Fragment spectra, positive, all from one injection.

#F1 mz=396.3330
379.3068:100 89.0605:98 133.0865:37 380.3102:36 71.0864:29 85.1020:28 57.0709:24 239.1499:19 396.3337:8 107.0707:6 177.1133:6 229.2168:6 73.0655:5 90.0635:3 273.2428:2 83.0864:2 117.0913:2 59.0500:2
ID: Tentatively 2-[2-[2-[2-(2-decoxyethoxy)ethoxy]ethoxy]ethoxy]ethanol, CCCCCCCCCCOCCOCCOCCOCCOCCO or a related isomer (C20H42O6, [M+NH4]+). Class: Organooxygen compounds. (p = 0.50). Retention 1378 s.
Peak formulas, by exact mass: 57.0709 C4H9+; 71.0864 C5H11+; 73.0655 C4H9O+; 85.1020 C6H13+; 89.0605 C4H9O2+; 107.0707 C4H11O3+; 133.0865 C6H13O3+; 177.1133 C8H17O4+; 239.1499 C10H23O6+ (loss of C10H23N); 379.3068 C20H43O6+ (loss of NH3); 396.3337 precursor
Structure candidates for C20H42O6 [M+NH4]+, most likely first: 2-[2-[2-[2-(2-decoxyethoxy)ethoxy]ethoxy]ethoxy]ethanol, CCCCCCCCCCOCCOCCOCCOCCOCCO, p=0.35; CC(C)CCCCCCCOCCOCCOCCOCCOCCO, p=0.11; CCCCCCC(C)CCOCCOCCOCCOCCOCCO, p=0.05; CCCCC(C)CCCCOCCOCCOCCOCCOCCO, p=0.05; CCCCCCCC(C)COCCOCCOCCOCCOCCO, p=0.05; none of these, p=0.39

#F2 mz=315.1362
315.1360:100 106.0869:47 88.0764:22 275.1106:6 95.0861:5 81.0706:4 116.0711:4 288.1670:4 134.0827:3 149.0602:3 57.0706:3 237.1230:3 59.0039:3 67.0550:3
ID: Composition C17H24KO3+; not identified further. This ion alone may not settle the call. Retention 1380 s.

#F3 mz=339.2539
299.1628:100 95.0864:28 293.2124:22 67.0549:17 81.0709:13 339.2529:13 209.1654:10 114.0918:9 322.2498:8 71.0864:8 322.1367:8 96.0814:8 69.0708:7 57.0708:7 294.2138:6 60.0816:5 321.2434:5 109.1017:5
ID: Composition C20H35O4+; not identified further. Retention 1378 s.

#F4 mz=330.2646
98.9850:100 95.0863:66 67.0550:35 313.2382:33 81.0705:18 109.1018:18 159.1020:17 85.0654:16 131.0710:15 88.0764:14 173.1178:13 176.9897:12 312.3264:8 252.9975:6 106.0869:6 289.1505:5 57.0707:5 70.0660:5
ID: Ion C18H36NO4+, likely [M+NH4]+ of C18H32O4; structure open. (p = 0.90). Retention 1381 s.
Peak formulas, by exact mass: 57.0707 C4H9+; 67.0550 C5H7+; 81.0705 C6H9+; 85.0654 C5H9O+; 95.0863 C7H11+; 109.1018 C8H13+; 131.0710 C6H11O3+ (loss of C12H25NO); 159.1020 C8H15O3+ (loss of C10H21NO); 173.1178 C9H17O3+ (loss of C9H19NO); 313.2382 C18H33O4+ (loss of NH3)

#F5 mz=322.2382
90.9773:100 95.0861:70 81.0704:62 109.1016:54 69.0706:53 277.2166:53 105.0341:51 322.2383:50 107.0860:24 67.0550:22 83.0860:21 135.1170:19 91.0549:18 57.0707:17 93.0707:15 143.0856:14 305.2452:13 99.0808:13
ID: Composition C19H32NO3+; not identified further. (p = 0.99). Retention 1380 s.
Peak formulas, by exact mass: 57.0707 C4H9+; 67.0550 C5H7+; 69.0706 C5H9+; 81.0704 C6H9+; 83.0860 C6H11+; 91.0549 C7H7+; 93.0707 C7H9+; 95.0861 C7H11+; 99.0808 C6H11O+; 105.0341 C7H5O+; 107.0860 C8H11+; 109.1016 C8H13+; 135.1170 C10H15+ (loss of C9H17NO3); 143.0856 C11H11+ (loss of C8H21NO3); 322.2383 precursor

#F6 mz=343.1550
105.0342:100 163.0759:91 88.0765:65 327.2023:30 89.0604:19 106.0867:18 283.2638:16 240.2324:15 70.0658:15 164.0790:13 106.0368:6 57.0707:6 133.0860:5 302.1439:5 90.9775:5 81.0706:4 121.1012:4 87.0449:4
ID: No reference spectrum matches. Formula: undetermined. Low-mass fragments fit 106.0867 C4H12NO2+, 89.0604 C4H9O2+, 88.0765 C4H10NO+, 70.0658 C4H8N+. Retention 1386 s.

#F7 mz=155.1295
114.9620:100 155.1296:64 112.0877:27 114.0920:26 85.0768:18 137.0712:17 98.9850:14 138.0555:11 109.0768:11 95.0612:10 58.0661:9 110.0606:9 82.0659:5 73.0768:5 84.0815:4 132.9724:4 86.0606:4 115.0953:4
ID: Ion C7H15N4+, likely [M+H]+ of C7H14N4; structure open. Much of the strong signal is not assigned to this ion. Retention 1388 s.

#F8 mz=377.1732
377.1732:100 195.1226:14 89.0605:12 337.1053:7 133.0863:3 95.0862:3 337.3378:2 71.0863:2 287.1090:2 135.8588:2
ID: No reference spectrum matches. Formula: undetermined. Low-mass fragments fit 133.0863 C6H13O3+, 95.0862 C7H11+, 89.0605 C4H9O2+, 71.0863 C5H11+. Retention 1380 s.

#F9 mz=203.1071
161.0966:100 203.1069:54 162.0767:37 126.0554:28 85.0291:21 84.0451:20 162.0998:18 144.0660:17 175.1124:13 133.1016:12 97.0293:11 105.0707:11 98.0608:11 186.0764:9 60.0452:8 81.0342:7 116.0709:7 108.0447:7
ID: Ion formula probably C13H15O2+. (p = 0.63). Retention 1380 s.
Peak formulas, by exact mass: 81.0342 C5H5O+ (loss of C8H10O); 85.0291 C4H5O2+ (loss of C9H10); 97.0293 C5H5O2+ (loss of C8H10); 105.0707 C8H9+ (loss of C5H6O2); 133.1016 C10H13+ (loss of C3H2O2); 161.0966 C11H13O+ (loss of C2H2O); 175.1124 C12H15O+ (loss of CO); 203.1069 precursor

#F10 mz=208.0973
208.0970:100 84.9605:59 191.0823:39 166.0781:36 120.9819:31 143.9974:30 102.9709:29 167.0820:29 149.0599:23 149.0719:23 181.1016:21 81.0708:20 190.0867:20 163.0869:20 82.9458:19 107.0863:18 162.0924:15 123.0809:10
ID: Ion formula probably C11H14NO3+. The call may need more than this one scan. Much of the strong signal is not assigned to this ion. Retention 1382 s.

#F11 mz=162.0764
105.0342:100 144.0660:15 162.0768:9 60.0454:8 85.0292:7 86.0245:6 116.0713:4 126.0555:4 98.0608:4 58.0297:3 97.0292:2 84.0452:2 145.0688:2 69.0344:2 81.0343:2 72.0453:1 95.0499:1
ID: Composition C6H12NO4+; not identified further. Much of the strong signal is not assigned to this ion. Retention 1386 s.

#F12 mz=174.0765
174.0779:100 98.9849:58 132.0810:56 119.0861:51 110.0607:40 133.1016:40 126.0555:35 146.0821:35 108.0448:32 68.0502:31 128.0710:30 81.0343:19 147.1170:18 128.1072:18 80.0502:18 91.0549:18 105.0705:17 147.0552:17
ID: Ion formula probably C7H12NO4+. Retention 1389 s.

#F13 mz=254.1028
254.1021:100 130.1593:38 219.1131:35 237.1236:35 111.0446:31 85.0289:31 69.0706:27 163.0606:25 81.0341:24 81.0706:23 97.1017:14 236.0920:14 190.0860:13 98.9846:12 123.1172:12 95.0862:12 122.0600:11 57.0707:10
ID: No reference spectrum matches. Formula: undetermined. Neutral losses: H2O to 236.0920, C5H8O4 to 122.0600. Low-mass fragments fit 123.1172 C9H15+, 111.0446 C6H7O2+, 97.1017 C7H13+, 95.0862 C7H11+, 85.0289 C4H5O2+, 81.0706 C6H9+, 81.0341 C5H5O+, 69.0706 C5H9+, 57.0707 C4H9+. Retention 1389 s.

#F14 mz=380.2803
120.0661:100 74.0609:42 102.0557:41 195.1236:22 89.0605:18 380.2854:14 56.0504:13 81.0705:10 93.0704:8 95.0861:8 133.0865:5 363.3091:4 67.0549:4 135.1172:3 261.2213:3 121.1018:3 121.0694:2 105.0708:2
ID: Ion C22H38NO4+, likely [M+H]+ of C22H37NO4; structure open. Class: Carboxylic acids and derivatives. (p = 0.96). Retention 1383 s.
Peak formulas, by exact mass: 56.0504 C3H6N+; 74.0609 C3H8NO+; 81.0705 C6H9+; 93.0704 C7H9+; 95.0861 C7H11+; 102.0557 C4H8NO2+; 120.0661 C4H10NO3+; 380.2854 precursor

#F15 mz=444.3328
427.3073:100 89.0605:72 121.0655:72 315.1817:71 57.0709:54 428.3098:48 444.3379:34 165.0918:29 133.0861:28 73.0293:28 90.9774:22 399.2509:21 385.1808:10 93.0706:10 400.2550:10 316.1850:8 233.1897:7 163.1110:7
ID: [M+NH4]+ of C24H42O6; best candidate, uncertain: CC(C)(C)CC(C)(C)c1ccc(OCCOCCOCCOCCOCCO)cc1. Class: Benzene and substituted derivatives. (p = 0.55). Retention 1390 s.
Peak formulas, by exact mass: 57.0709 C4H9+; 73.0293 C3H5O2+; 93.0706 C7H9+; 121.0655 C8H9O+; 165.0918 C10H13O2+; 315.1817 C16H27O6+ (loss of C8H19N); 427.3073 C24H43O6+ (loss of NH3); 444.3379 precursor
Structure candidates for C24H42O6 [M+NH4]+, most likely first: CC(C)(C)CC(C)(C)c1ccc(OCCOCCOCCOCCOCCO)cc1, p=0.55; none of these, p=0.45

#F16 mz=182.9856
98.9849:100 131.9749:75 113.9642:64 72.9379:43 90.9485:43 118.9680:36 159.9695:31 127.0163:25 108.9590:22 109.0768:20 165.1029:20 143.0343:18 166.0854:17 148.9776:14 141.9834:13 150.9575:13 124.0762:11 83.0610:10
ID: Likely inorganic or metal-containing ion. A better scan would help confirm this. (p = 0.78). Retention 1384 s.

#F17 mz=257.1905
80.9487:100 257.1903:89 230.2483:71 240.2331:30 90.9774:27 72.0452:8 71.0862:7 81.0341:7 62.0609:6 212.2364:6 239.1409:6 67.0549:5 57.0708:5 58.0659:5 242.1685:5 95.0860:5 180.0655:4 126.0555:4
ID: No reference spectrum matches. Formula: undetermined. Low-mass fragments fit 81.0341 C5H5O+, 71.0862 C5H11+, 67.0549 C5H7+. Retention 1379 s.

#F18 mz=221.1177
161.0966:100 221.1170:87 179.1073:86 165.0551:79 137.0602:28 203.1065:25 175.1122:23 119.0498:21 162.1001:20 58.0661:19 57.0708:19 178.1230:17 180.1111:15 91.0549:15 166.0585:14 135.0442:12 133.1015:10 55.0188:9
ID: Ion C13H17O3+, likely [M+H]+ of C13H16O3; structure open. (p = 0.79). Retention 1379 s.
Peak formulas, by exact mass: 55.0188 C3H3O+ (loss of C10H14O2); 57.0708 C4H9+ (loss of C9H8O3); 91.0549 C7H7+ (loss of C6H10O3); 119.0498 C8H7O+ (loss of C5H10O2); 133.1015 C10H13+ (loss of C3H4O3); 135.0442 C8H7O2+ (loss of C5H10O); 137.0602 C8H9O2+ (loss of C5H8O); 161.0966 C11H13O+ (loss of C2H4O2); 165.0551 C9H9O3+ (loss of C4H8); 175.1122 C12H15O+ (loss of CH2O2); 179.1073 C11H15O2+ (loss of C2H2O); 221.1170 precursor
Structure candidates for C13H16O3 [M+H]+, most likely first: 1-(5-Acetyl-2-hydroxyphenyl)-3-methylbutan-1-one, CC(=O)c1ccc(O)c(C(=O)CC(C)C)c1, p=0.11; 7-tert-butyl-1-oxaspiro[4.5]deca-6,9-diene-2,8-dione, CC(C)(C)C1=CC2(C=CC1=O)CCC(=O)O2, p=0.03; none of these, p=0.86

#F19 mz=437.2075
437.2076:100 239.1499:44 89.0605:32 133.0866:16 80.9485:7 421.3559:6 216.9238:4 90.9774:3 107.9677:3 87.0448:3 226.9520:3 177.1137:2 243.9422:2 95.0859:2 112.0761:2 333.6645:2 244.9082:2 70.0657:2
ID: Composition C18H39KO7P+; not identified further. This ion alone may not settle the call. Retention 1390 s.

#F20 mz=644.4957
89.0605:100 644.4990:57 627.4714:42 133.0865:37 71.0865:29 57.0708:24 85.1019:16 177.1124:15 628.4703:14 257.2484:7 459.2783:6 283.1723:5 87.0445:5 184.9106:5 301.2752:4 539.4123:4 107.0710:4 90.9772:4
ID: Tentatively CCCCCCCCCCCCOCCOCCOCCOCCOCCOCCOCCOCCOCCOCCO or a related isomer (C32H66O11, [M+NH4]+). Class: Organooxygen compounds. (p = 0.50). Retention 1380 s.
Peak formulas, by exact mass: 57.0708 C4H9+; 71.0865 C5H11+; 85.1019 C6H13+; 87.0445 C4H7O2+; 89.0605 C4H9O2+; 107.0710 C4H11O3+; 133.0865 C6H13O3+; 177.1124 C8H17O4+; 257.2484 C16H33O2+; 301.2752 C18H37O3+; 627.4714 C32H67O11+ (loss of NH3); 644.4990 precursor
Structure candidates for C32H66O11 [M+NH4]+, most likely first: CCCCCCCCCCCCOCCOCCOCCOCCOCCOCCOCCOCCOCCOCCO, p=0.50; none of these, p=0.50

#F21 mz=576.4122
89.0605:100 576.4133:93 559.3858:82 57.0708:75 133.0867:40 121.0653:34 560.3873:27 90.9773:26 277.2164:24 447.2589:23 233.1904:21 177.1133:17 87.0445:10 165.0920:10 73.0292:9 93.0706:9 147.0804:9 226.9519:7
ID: [M+NH4]+ of C30H54O9; best candidate, uncertain: Anapoe-X-114, CC(C)(C)CC(C)(C)c1ccc(OCCOCCOCCOCCOCCOCCOCCOCCO)cc1. (p = 0.51). Retention 1386 s.
Peak formulas, by exact mass: 57.0708 C4H9+; 73.0292 C3H5O2+; 87.0445 C4H7O2+; 89.0605 C4H9O2+; 93.0706 C7H9+; 121.0653 C8H9O+; 133.0867 C6H13O3+; 147.0804 C10H11O+; 165.0920 C10H13O2+; 177.1133 C8H17O4+; 233.1904 C16H25O+; 559.3858 C30H55O9+ (loss of NH3); 576.4133 precursor
Structure candidates for C30H54O9 [M+NH4]+, most likely first: Anapoe-X-114, CC(C)(C)CC(C)(C)c1ccc(OCCOCCOCCOCCOCCOCCOCCOCCO)cc1, p=0.51; CCCCCCCCc1ccc(OCCOCCOCCOCCOCCOCCOCCOCCO)cc1, p=0.11; none of these, p=0.38

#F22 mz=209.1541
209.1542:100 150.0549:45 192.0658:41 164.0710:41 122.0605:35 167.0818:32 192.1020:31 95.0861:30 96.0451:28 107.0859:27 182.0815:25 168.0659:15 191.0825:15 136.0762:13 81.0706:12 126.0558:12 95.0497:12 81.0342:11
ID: Ion formula probably C13H21O2+. Retention 1379 s.

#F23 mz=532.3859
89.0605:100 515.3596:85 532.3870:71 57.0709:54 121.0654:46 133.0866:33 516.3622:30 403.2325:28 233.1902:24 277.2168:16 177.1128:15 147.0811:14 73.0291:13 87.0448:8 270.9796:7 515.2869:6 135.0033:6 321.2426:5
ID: [M+NH4]+ of C28H50O8; best candidate, uncertain: CC(C)(C)CC(C)(C)c1ccc(OCCOCCOCCOCCOCCOCCOCCO)cc1. Class: Benzene and substituted derivatives. (p = 0.68). Retention 1388 s.
Peak formulas, by exact mass: 57.0709 C4H9+; 73.0291 C3H5O2+; 87.0448 C4H7O2+; 121.0654 C8H9O+; 147.0811 C10H11O+; 277.2168 C18H29O2+; 515.3596 C28H51O8+ (loss of NH3); 532.3870 precursor
Structure candidates for C28H50O8 [M+NH4]+, most likely first: CC(C)(C)CC(C)(C)c1ccc(OCCOCCOCCOCCOCCOCCOCCO)cc1, p=0.68; CCCCCCCCc1ccc(OCCOCCOCCOCCOCCOCCOCCO)cc1, p=0.06; none of these, p=0.26

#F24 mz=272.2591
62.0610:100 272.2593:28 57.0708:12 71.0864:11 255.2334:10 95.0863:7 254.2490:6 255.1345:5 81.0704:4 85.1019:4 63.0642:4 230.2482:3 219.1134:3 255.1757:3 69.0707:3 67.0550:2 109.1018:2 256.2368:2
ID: Tentatively Myristoyl Ethanolamide, CCCCCCCCCCCCCC(=O)NCCO or a related isomer (C16H33NO2, [M+H]+). Class: Organonitrogen compounds. (p = 0.69). Retention 1385 s.
Peak formulas, by exact mass: 57.0708 C4H9+; 62.0610 C2H8NO+; 71.0864 C5H11+; 81.0704 C6H9+ (loss of C10H25NO2); 95.0863 C7H11+ (loss of C9H23NO2); 254.2490 C16H32NO+ (loss of H2O); 255.2334 C16H31O2+ (loss of NH3); 272.2593 precursor
Structure candidates for C16H33NO2 [M+H]+, most likely first: Myristoyl Ethanolamide, CCCCCCCCCCCCCC(=O)NCCO, p=0.46; none of these, p=0.54

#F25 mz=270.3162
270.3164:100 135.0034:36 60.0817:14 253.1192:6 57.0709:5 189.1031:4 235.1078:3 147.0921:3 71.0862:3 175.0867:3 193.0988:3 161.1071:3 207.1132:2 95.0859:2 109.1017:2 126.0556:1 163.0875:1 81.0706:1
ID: Ion formula probably C18H40N+. The call may need more than this one scan. Retention 1378 s.

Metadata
Organism or sample type: Cyrtopodium glutiniferum
Instrument: Q Exactive Plus
Preparation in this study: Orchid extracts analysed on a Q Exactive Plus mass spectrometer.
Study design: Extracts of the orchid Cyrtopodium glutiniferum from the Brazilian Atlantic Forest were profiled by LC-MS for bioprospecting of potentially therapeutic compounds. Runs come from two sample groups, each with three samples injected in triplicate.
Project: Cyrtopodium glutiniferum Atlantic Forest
